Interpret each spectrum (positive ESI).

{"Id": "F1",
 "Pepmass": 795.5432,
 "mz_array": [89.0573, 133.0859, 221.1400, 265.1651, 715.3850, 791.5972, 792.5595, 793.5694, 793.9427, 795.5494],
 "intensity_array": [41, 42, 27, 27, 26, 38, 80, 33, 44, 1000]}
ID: By mass alone: 133.0859 C6H13O3+. Often a marker: 133.0859 (polyethylene glycol unit); isomers are possible. No confident formula. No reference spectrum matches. Retention time: 5.8 min.

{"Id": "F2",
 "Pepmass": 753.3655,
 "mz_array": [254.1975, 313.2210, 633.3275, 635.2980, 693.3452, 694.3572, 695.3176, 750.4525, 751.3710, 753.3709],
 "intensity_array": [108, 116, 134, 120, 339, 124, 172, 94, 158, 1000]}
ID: Neutral losses: C2H4O2 to 693.3452. No confident formula. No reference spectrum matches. Retention time: 5.8 min.

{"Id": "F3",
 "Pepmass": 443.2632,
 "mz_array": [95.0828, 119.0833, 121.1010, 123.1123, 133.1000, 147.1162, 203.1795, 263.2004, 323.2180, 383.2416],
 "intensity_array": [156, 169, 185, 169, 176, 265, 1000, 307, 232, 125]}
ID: Ion formula probably C23H39O8+. A better scan would help confirm this. Confidence 0.87. Retention time: 5.8 min.
Peak assignments: 121.1010 C9H13+; 133.1000 C10H13+; 147.1162 C11H15+; 203.1795 C15H23+; 263.2004 C17H27O2+; 383.2416 C21H35O6+ (C2H4O2 lost)

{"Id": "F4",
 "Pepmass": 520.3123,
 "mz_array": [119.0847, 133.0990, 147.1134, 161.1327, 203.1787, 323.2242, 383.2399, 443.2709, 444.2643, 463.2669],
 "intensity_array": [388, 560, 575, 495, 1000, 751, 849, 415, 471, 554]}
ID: Ion formula C25H46NO10+; adduct and structure open. A better scan would help confirm this. Some main peaks are unassigned, so the spectrum may be mixed. Retention time: 5.8 min.

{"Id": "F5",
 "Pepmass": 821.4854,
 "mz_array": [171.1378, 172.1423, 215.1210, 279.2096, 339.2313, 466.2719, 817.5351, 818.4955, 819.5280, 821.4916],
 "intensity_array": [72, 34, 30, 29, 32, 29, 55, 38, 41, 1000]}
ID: No confident formula. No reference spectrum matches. Retention time: 5.8 min.

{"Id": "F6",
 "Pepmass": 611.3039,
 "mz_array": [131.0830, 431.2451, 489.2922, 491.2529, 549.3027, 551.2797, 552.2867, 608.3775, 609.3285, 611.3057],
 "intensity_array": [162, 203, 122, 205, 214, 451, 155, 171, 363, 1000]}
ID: Ion formula probably C29H48NaO12+. A better scan would help confirm this. Confidence 0.82. Retention time: 5.8 min.
Peak assignments: 431.2451 C18H39O11+; 489.2922 C21H45O12+; 549.3027 C28H46NaO9+ (CH2O3 lost); 551.2797 C27H44NaO10+ (C2H4O2 lost); 552.2867 C27H45NaO10+•; 611.3057 precursor

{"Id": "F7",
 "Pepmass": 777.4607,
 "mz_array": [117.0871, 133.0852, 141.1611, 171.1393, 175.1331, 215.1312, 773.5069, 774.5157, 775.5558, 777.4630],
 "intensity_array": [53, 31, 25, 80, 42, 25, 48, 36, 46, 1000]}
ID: Ion formula probably C37H70NaO15+. Another ion of the same compound would help confirm this. Retention time: 5.8 min.

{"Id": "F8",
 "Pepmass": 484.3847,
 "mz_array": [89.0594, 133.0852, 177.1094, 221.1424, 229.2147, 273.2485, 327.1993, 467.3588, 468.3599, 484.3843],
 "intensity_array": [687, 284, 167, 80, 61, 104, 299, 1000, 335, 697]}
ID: [M+NH4]+ of C24H50O8; a weak lead is CCCCCCCCCCOCCOCCOCCOCCOCCOCCOCCO or something close to it. Class: Organooxygen compounds. Confidence 0.56. Retention time: 5.9 min.
Peak assignments: 89.0594 C4H9O2+; 133.0852 C6H13O3+; 229.2147 C14H29O2+; 327.1993 C14H31O8+; 467.3588 C24H51O8+ (NH3 lost); 484.3843 precursor
Structure candidates for C24H50O8 [M+NH4]+, most likely first: CCCCCCCCCCOCCOCCOCCOCCOCCOCCOCCO (0.56); CC(C)CCCCCCCOCCOCCOCCOCCOCCOCCOCCO (0.06); other (0.38)

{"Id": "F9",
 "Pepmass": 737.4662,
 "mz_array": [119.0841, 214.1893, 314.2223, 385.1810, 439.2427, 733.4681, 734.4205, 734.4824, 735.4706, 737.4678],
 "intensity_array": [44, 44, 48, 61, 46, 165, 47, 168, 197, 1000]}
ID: No confident formula. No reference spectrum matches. Retention time: 5.9 min.

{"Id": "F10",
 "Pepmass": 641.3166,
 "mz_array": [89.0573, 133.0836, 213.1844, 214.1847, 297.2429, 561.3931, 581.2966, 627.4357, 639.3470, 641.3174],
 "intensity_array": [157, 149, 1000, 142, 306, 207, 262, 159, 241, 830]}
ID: Ion formula probably C30H50NaO13+. A better scan would help confirm this. Confidence 0.77. Retention time: 5.9 min.
Peak assignments: 213.1844 C13H25O2+; 297.2429 C18H33O3+; 581.2966 C30H45O11+ (H5NaO2 lost); 641.3174 precursor

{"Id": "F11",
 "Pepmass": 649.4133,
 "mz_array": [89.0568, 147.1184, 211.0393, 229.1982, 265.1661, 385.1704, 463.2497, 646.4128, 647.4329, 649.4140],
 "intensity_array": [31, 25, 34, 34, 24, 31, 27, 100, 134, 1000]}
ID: Ion formula C31H62NaO12+; adduct and structure open. Another ion of the same compound would help confirm this. Retention time: 5.9 min.

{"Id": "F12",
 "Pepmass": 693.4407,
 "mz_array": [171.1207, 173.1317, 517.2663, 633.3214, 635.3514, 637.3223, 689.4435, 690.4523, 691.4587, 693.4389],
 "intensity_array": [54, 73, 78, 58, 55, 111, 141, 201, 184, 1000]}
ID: By mass alone: 173.1317 C13H17+. No confident formula. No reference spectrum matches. Retention time: 5.9 min.

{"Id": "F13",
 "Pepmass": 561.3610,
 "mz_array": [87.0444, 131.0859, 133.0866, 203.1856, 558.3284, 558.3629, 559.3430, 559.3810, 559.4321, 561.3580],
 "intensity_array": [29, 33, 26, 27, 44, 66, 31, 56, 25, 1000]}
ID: Ion formula C27H54NaO10+; adduct and structure open. Another ion of the same compound would help confirm this. Retention time: 5.9 min.

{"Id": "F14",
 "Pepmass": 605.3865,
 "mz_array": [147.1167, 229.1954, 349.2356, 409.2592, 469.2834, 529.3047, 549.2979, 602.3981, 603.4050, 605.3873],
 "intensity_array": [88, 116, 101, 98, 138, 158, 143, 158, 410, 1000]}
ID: Ion formula C29H58NaO11+; adduct and structure open. Another ion of the same compound would help confirm this. Retention time: 5.9 min.

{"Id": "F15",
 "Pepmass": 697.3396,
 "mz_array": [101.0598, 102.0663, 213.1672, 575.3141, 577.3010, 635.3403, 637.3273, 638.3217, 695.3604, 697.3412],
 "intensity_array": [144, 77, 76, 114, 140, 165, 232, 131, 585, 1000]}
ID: Ion formula probably C33H54NaO14+. A better scan would help confirm this. Retention time: 6.0 min.

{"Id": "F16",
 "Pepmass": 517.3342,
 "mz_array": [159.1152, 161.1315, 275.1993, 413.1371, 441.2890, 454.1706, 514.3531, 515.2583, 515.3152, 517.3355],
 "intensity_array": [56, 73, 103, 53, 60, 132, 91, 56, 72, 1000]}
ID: By mass alone: 161.1315 C12H17+. No confident formula. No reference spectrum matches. Retention time: 6.0 min.

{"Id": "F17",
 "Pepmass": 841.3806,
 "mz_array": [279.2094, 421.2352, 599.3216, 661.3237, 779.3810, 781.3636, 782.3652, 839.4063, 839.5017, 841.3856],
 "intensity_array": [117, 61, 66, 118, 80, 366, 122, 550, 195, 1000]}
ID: Ion formula probably C39H62NaO18+. Another ion of the same compound would help confirm this. Confidence 0.77. Retention time: 6.0 min.
Peak assignments: 779.3810 C38H60NaO15+ (CH2O3 lost); 841.3856 precursor

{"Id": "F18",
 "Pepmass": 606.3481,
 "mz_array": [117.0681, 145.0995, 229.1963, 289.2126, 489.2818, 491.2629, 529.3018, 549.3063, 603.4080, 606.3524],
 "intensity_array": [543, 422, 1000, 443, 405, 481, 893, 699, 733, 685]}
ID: No confident formula. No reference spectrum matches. Retention time: 6.0 min.

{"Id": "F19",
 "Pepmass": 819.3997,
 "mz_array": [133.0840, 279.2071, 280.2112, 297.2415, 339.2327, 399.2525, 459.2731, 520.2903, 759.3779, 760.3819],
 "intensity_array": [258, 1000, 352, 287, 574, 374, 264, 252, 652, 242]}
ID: Ion formula probably C39H63O18+. A better scan would help confirm this. Retention time: 6.0 min.

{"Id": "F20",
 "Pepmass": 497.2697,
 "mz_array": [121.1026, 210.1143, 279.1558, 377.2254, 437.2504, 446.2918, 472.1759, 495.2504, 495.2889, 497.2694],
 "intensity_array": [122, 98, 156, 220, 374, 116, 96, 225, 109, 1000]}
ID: No confident formula. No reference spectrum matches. Retention time: 6.0 min.

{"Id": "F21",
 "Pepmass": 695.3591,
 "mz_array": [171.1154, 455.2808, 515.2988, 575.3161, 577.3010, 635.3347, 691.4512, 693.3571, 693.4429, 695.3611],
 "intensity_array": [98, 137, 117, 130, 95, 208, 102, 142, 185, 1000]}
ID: Ion formula probably C34H56NaO13+. A better scan would help confirm this. Retention time: 6.0 min.

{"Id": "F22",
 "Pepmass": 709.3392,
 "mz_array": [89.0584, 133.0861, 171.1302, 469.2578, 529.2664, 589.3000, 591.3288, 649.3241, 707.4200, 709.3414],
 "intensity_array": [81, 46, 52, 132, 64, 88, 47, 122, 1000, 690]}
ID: Ion formula probably C34H54NaO14+. A better scan would help confirm this. Retention time: 6.0 min.

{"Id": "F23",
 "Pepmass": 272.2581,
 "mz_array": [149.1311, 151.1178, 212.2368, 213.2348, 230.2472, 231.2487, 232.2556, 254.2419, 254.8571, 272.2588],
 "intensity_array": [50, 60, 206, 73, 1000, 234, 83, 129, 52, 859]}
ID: Ion formula C16H34NO2+; adduct and structure open. A better scan would help confirm this. Confidence 0.93. Retention time: 6.0 min.
Peak assignments: 212.2368 C14H30N+ (C2H4O2 lost); 230.2472 C14H32NO+ (C2H2O lost); 272.2588 precursor
Structure candidates for C16H33NO2 [M+H]+, most likely first: N-dodecyl-N-(2-hydroxyethyl)acetamide, CCCCCCCCCCCCN(CCO)C(C)=O (0.11); other (0.89)

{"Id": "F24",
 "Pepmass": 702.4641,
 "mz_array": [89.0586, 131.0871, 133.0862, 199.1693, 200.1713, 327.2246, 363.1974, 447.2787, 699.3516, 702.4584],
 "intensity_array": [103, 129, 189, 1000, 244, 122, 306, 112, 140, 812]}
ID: Ion formula probably C33H68NO14+. A better scan would help confirm this. Confidence 0.77. Retention time: 6.0 min.
Peak assignments: 89.0586 C4H9O2+; 133.0862 C6H13O3+; 199.1693 C12H23O2+; 702.4584 precursor

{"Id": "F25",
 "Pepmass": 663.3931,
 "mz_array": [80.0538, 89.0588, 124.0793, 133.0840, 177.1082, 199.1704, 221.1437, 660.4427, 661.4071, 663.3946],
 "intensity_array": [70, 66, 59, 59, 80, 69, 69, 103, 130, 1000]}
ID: Ion formula probably C33H59O13+. A better scan would help confirm this. Retention time: 6.0 min.

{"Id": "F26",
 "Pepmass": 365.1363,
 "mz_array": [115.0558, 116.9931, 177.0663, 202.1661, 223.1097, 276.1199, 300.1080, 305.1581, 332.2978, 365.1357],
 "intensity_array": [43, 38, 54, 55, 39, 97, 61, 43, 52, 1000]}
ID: Ion formula probably C20H22NaO5+. A better scan would help confirm this. Retention time: 6.1 min.

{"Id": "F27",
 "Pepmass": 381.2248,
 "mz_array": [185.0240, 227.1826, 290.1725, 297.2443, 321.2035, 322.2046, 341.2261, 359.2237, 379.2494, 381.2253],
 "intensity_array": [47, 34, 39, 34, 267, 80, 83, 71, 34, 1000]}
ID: Ion formula probably C19H34NaO6+. Retention time: 6.1 min.

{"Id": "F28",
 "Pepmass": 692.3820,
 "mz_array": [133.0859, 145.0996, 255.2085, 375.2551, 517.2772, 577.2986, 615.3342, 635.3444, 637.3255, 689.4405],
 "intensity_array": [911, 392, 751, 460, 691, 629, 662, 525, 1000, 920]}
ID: Ion formula probably C33H58NO14+. A better scan would help confirm this. Retention time: 6.1 min.

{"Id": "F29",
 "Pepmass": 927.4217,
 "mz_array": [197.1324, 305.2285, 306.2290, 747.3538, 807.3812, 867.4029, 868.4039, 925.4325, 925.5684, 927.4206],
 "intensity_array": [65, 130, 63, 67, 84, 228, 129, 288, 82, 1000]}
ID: Ion formula probably C43H68NaO20+. A better scan would help confirm this. Retention time: 6.1 min.

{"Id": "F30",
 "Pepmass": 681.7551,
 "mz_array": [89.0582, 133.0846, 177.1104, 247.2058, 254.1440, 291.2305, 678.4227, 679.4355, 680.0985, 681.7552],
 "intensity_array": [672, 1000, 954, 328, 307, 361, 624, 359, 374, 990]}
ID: No confident formula. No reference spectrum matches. Retention time: 6.1 min.

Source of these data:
Organism: Homo sapiens
Mass spectrometer: maXis impact HD
Method: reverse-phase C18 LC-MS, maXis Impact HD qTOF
Extract: 90% ethanol-water
Material: stool (fecal swab)
Title: American Gut Phase 1 - Metabolomics
